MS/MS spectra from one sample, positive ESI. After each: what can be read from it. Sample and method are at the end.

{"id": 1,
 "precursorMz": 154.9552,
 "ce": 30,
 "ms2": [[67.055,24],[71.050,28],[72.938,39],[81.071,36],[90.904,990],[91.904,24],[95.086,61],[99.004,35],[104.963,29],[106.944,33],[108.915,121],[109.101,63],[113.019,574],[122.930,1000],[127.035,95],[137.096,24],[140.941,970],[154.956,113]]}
Neutral losses: CH4O to 122.930, C2H6O to 108.915. Elutes at 19.2 min.

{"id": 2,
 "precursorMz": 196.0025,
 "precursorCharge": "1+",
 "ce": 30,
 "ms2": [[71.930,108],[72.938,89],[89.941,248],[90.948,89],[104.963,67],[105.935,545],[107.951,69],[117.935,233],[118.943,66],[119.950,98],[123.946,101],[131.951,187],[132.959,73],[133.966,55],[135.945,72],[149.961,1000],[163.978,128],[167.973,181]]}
Reads as inorganic or metal-containing ion. Confidence 0.80. Elutes at 19.2 min.

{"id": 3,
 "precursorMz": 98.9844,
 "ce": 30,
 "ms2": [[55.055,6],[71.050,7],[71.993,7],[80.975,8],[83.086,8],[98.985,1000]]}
Ion formula probably C2H4KO2+. May be an in-source fragment. Elutes at 19.2 min.

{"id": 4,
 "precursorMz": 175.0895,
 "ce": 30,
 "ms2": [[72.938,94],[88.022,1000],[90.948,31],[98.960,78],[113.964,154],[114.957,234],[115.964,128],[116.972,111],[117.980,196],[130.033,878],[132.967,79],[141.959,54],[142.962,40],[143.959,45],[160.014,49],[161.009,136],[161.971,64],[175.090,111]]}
Tentatively N,N-dimethylmorpholine-4-carbothioamide, CN(C)C(=S)N1CCOCC1 (C7H14N2OS, [M+H]+). This scan alone may not settle the call. Confidence 0.60. Elutes at 19.2 min.
Chance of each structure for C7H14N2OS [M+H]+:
- N,N-dimethylmorpholine-4-carbothioamide, CN(C)C(=S)N1CCOCC1, p=60%
- none of these, p=40%
Peaks:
- 88.022 C3H6NS+ loss of C4H9NO
- 130.033 C5H8NOS+ loss of C2H7N
- 175.090 C7H15N2OS+ (precursor)

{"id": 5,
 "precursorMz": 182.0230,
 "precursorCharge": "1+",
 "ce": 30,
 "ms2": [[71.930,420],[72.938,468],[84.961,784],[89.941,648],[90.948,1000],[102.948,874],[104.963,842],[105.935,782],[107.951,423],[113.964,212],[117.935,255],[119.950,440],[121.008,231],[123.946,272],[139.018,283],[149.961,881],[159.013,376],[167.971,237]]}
Reads as inorganic or metal-containing ion. Confidence 0.80. Elutes at 19.2 min.

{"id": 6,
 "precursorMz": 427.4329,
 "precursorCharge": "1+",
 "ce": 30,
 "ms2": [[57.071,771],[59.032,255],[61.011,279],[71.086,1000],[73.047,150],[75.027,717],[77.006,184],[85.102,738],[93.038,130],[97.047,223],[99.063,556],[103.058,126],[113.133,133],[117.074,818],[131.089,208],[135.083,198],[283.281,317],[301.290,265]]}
Fragments with one fitting formula: 113.133 C8H17+, 85.102 C6H13+, 71.086 C5H11+. Elutes at 19.2 min.

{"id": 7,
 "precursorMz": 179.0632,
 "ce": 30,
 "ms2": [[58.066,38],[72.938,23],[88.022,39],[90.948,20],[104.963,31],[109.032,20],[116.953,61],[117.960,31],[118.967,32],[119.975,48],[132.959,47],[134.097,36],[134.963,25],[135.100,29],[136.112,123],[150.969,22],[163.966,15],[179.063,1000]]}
No annotation. Elutes at 19.2 min.

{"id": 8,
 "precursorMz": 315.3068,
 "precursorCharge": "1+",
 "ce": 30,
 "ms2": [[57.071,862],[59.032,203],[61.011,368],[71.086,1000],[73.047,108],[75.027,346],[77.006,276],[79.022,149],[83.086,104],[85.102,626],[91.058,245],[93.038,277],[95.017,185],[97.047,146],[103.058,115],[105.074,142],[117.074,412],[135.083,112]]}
Fragments with one fitting formula: 85.102 C6H13+, 83.086 C6H11+. Elutes at 19.2 min.

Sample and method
Species: Homo sapiens
Mass spectrometer: Agilent 6545 QTOF
Sample: strain: MDA-MB-231; extract: 80% methanol; genotype: control (empty vector); material: breast cancer cells; chromatography: Reversed phase; Agilent InfityLab Poroshell 120 SB-C18 (100 x 2.1mm, 2.7um)
Dataset: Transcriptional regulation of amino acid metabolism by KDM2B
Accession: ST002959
